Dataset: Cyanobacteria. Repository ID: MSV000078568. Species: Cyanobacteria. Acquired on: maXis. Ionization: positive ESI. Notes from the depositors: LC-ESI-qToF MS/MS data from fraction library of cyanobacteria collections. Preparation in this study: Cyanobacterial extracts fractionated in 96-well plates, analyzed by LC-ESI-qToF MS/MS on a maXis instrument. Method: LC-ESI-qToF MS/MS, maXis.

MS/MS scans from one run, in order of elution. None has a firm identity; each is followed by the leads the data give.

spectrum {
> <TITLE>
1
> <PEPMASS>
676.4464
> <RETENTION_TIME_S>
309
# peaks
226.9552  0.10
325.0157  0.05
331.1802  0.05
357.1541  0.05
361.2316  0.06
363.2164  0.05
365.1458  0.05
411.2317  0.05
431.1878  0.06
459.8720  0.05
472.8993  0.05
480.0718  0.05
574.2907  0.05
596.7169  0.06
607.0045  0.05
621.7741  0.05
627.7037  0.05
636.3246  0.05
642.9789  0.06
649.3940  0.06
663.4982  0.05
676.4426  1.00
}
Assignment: Best ion formula, uncertain: C37H59N5NaO5+. Another ion of the same compound would help confirm this.

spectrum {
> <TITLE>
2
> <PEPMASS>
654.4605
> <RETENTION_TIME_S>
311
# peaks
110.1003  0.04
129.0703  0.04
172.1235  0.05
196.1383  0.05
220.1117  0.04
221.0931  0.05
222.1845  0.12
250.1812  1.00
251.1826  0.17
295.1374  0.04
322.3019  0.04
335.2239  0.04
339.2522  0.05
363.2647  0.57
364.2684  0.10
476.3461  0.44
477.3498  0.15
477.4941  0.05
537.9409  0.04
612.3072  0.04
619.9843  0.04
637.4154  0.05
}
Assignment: Peaks explained: 476.3461 C27H46N3O4+, 250.1812 C15H24NO2+. [M+H]+ of C37H59N5O5; probably dragonamide A, C#CCCCCC(C)C(=O)N(C)C(C(=O)N(C)C(C(=O)N(C)C(C(=O)N(C)C(Cc1ccccc1)C(N)=O)C(C)C)C(C)C)C(C)C or a near isomer. (p = 0.72).
Ranked candidates for C37H59N5O5 [M+H]+: dragonamide A, C#CCCCCC(C)C(=O)N(C)C(C(=O)N(C)C(C(=O)N(C)C(C(=O)N(C)C(Cc1ccccc1)C(N)=O)C(C)C)C(C)C)C(C)C (72%) | something else (28%)

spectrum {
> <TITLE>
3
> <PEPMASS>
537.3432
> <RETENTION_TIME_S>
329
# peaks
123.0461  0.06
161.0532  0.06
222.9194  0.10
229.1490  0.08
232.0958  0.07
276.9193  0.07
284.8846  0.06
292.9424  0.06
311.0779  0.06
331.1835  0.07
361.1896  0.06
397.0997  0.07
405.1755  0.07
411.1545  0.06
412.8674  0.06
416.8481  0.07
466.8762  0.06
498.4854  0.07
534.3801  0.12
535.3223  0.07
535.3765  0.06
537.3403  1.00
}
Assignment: Best ion formula, uncertain: C28H50NaO8+. This scan alone may not settle the call.

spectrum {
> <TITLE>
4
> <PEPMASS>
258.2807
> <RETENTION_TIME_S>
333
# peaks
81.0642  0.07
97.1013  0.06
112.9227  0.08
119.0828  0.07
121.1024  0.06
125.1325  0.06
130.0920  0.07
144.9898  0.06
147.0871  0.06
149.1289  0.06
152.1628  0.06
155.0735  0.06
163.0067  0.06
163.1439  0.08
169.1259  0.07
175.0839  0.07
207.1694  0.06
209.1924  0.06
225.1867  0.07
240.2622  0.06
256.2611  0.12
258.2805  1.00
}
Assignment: Best ion formula, uncertain: C16H36NO+. This scan alone may not settle the call.

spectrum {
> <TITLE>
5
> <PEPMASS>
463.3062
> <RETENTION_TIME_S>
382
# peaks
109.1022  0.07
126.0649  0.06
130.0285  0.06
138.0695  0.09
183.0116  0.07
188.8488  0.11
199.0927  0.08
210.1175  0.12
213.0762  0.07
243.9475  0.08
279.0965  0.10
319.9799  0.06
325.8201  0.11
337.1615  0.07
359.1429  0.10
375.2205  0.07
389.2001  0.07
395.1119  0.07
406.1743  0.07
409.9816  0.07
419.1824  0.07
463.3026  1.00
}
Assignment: Best ion formula, uncertain: C25H44NaO6+. Another ion of the same compound would help confirm this.

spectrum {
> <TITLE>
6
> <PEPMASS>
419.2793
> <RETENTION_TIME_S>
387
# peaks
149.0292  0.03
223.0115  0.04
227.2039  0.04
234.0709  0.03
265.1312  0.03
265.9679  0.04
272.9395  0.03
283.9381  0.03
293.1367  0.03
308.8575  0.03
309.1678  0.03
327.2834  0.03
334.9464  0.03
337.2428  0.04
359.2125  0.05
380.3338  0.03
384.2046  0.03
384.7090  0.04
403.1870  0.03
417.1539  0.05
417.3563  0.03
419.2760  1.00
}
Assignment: Best ion formula, uncertain: C23H40NaO5+. Another ion of the same compound would help confirm this.

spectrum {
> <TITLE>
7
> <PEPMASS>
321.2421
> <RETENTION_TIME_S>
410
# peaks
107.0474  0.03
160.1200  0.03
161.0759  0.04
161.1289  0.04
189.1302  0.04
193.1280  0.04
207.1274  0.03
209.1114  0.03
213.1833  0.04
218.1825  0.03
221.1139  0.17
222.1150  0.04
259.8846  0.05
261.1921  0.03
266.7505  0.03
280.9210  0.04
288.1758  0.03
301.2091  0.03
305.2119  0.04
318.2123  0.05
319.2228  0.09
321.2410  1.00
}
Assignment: Best ion formula, uncertain: C20H33O3+. This scan alone may not settle the call.

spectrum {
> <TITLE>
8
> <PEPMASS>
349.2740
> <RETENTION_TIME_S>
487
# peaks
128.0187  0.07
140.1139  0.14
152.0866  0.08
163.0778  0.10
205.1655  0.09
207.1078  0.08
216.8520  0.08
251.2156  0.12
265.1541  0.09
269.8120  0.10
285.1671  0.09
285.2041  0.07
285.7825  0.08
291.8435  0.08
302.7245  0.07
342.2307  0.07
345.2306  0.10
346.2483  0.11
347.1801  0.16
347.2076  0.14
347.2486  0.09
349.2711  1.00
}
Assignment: Best ion formula, uncertain: C22H37O3+. This scan alone may not settle the call.
